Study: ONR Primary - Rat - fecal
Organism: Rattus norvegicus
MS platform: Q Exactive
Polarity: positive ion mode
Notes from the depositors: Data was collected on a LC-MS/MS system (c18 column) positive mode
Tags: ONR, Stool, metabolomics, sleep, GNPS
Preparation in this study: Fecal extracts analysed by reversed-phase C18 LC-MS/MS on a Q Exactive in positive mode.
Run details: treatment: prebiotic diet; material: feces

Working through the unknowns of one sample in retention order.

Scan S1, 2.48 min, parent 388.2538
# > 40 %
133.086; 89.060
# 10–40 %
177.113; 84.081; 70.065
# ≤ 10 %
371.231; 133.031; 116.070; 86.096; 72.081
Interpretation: [M+NH4]+ of C16H34O9, probably Octaethylene glycol, OCCOCCOCCOCCOCCOCCOCCOCCO. Class: Organooxygen compounds. (p = 0.89).
Fragment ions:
  m/z 89.060 C4H9O2+
  m/z 133.086 C6H13O3+
  m/z 177.113 C8H17O4+
Chance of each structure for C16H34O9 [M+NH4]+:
  0.89 Octaethylene glycol, OCCOCCOCCOCCOCCOCCOCCOCCO
  0.11 none of these

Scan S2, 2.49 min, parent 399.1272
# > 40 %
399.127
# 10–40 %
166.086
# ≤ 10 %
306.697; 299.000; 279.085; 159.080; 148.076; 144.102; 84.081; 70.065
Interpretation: [M+Na]+ of C17H20N4O6; best candidate, uncertain: Riboflavin, Cc1cc2nc3c(=O)[nH]c(=O)nc-3n(CC(O)C(O)C(O)CO)c2cc1C. This scan alone may not settle the call. (p = 0.59).
Fragment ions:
  m/z 70.065 C4H8N+
  m/z 84.081 C5H10N+
  m/z 144.102 C7H14NO2+
  m/z 148.076 C9H10NO+
  m/z 159.080 C11H11O+
  m/z 166.086 C9H12NO2+
  m/z 399.127 C17H20N4NaO6+ (precursor)
Chance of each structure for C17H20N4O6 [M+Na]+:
  0.59 Riboflavin, Cc1cc2nc3c(=O)[nH]c(=O)nc-3n(CC(O)C(O)C(O)CO)c2cc1C
  0.41 none of these

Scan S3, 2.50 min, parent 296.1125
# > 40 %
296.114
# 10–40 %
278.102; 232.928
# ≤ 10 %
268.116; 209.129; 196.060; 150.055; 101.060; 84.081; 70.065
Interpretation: Tentative composition C14H18NO6+. (p = 0.65).
Fragment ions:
  m/z 70.065 C4H8N+
  m/z 84.081 C5H10N+
  m/z 101.060 C5H9O2+
  m/z 150.055 C8H8NO2+
  m/z 196.060 C9H10NO4+
  m/z 278.102 C14H16NO5+
  m/z 296.114 C14H18NO6+ (precursor)

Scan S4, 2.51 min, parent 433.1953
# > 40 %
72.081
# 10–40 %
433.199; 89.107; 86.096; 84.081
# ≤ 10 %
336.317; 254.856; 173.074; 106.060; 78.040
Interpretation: Fragments with one fitting formula: 89.107 C4H13N2+, 86.096 C5H12N+, 84.081 C5H10N+, 72.081 C4H10N+. Possible markers: 84.081 (lysine or pipecolate immonium). No formula scored well. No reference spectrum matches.

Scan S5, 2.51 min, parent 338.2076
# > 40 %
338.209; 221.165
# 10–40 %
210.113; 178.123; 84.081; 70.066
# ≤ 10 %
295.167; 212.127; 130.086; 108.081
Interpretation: Fragments with one fitting formula: 130.086 C6H12NO2+, 108.081 C7H10N+, 84.081 C5H10N+, 70.066 C4H8N+. Possible markers: 84.081 (lysine or pipecolate immonium). Ranked ion formulas (unconfirmed): C17H28N3O4+ (score 0.30, explains 82%). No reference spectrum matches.

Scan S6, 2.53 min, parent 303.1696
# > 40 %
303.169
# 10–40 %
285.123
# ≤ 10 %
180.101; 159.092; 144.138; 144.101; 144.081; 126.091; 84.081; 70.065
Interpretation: Tentative composition C17H23N2O3+. This scan alone may not settle the call. (p = 0.69).
Fragment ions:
  m/z 70.065 C4H8N+
  m/z 84.081 C5H10N+
  m/z 126.091 C7H12NO+
  m/z 144.081 C10H10N+
  m/z 144.101 C7H14NO2+
  m/z 144.138 C8H18NO+
  m/z 159.092 C10H11N2+
  m/z 180.101 C10H14NO2+
  m/z 303.169 C17H23N2O3+ (precursor)

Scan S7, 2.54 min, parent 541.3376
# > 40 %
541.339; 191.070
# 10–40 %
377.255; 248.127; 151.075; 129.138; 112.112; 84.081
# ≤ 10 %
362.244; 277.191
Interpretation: Likely formula C30H44N4O5 ([M+H]+, ion C30H45N4O5+). (p = 0.90).
Fragment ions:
  m/z 84.081 C5H10N+
  m/z 112.112 C7H14N+
  m/z 129.138 C7H17N2+
  m/z 151.075 C9H11O2+
  m/z 191.070 C11H11O3+
  m/z 248.127 C14H18NO3+
  m/z 277.191 C16H25N2O2+
  m/z 362.244 C20H32N3O3+
  m/z 377.255 C20H33N4O3+
  m/z 541.339 C30H45N4O5+ (precursor)

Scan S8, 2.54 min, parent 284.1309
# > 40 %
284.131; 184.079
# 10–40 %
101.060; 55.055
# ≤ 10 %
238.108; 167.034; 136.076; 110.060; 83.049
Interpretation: Ranked ion formulas (unconfirmed): C14H22NO3S+ (score 0.77, explains 70%). The first would be C14H21NO3S as [M+H]+. If C14H22NO3S+: fragment formulas: 184.079 C9H14NOS+, 136.076 C8H10NO+, 110.060 C6H8NO+, 101.060 C5H9O2+, 83.049 C5H7O+, 55.055 C4H7+. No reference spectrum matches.

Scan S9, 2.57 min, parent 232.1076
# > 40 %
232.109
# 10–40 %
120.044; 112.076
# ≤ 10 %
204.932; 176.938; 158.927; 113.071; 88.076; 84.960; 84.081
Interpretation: Tentative composition C12H14N3O2+. This scan alone may not settle the call. (p = 0.69).
Fragment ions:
  m/z 84.081 C5H10N+
  m/z 88.076 C4H10NO+
  m/z 112.076 C6H10NO+
  m/z 113.071 C5H9N2O+
  m/z 120.044 C7H6NO+
  m/z 232.109 C12H14N3O2+ (precursor)
Chance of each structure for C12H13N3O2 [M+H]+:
  0.14 Farampator, O=C(c1ccc2nonc2c1)N1CCCCC1
  0.86 none of these

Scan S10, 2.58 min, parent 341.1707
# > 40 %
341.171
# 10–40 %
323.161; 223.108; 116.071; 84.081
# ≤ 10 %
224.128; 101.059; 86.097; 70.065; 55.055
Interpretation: Tentative composition C16H25N2O6+. This scan alone may not settle the call. (p = 0.72).
Fragment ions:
  m/z 55.055 C4H7+
  m/z 70.065 C4H8N+
  m/z 84.081 C5H10N+
  m/z 86.097 C5H12N+
  m/z 101.059 C5H9O2+
  m/z 116.071 C5H10NO2+
  m/z 223.108 C11H15N2O3+
  m/z 224.128 C12H18NO3+
  m/z 323.161 C16H23N2O5+
  m/z 341.171 C16H25N2O6+ (precursor)

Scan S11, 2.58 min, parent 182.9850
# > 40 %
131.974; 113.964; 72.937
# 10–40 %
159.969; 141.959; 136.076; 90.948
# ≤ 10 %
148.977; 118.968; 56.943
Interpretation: Likely inorganic or metal-containing ion. (p = 0.80)

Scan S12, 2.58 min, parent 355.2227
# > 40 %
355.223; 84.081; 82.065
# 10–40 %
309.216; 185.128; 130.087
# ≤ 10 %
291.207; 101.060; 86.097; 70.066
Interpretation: Likely formula C18H30N2O5 ([M+H]+, ion C18H31N2O5+). This scan alone may not settle the call. (p = 0.72).
Fragment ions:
  m/z 70.066 C4H8N+
  m/z 82.065 C5H8N+
  m/z 84.081 C5H10N+
  m/z 86.097 C5H12N+
  m/z 101.060 C5H9O2+
  m/z 130.087 C6H12NO2+
  m/z 185.128 C9H17N2O2+
  m/z 291.207 C17H27N2O2+
  m/z 309.216 C17H29N2O3+
  m/z 355.223 C18H31N2O5+ (precursor)

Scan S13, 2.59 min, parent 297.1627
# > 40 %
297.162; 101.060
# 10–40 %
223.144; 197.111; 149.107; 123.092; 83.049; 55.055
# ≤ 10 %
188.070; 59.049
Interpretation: Fragments with one fitting formula: 149.107 C9H13N2+, 123.092 C7H11N2+, 101.060 C5H9O2+, 83.049 C5H7O+, 59.049 C3H7O+, 55.055 C4H7+. Ranked ion formulas (unconfirmed): C15H25N2O2S+ (score 0.49, explains 85%). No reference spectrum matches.

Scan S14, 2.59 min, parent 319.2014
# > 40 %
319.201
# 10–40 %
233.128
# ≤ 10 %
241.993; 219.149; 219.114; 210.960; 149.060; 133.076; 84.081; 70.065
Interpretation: Tentative composition C18H27N2O3+. This scan alone may not settle the call. (p = 0.71).
Fragment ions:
  m/z 70.065 C4H8N+
  m/z 84.081 C5H10N+
  m/z 133.076 C8H9N2+
  m/z 149.060 C9H9O2+
  m/z 219.114 C12H15N2O2+
  m/z 219.149 C13H19N2O+
  m/z 233.128 C13H17N2O2+
  m/z 319.201 C18H27N2O3+ (precursor)

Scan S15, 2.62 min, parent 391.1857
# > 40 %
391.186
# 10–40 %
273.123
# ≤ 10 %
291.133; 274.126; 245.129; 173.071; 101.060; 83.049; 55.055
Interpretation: Tentative composition C20H27N2O6+. Another ion of the same compound would help confirm this. (p = 0.52).
Fragment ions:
  m/z 55.055 C4H7+
  m/z 83.049 C5H7O+
  m/z 101.060 C5H9O2+
  m/z 173.071 C10H9N2O+
  m/z 245.129 C14H17N2O2+
  m/z 273.123 C15H17N2O3+
  m/z 291.133 C15H19N2O4+
  m/z 391.186 C20H27N2O6+ (precursor)
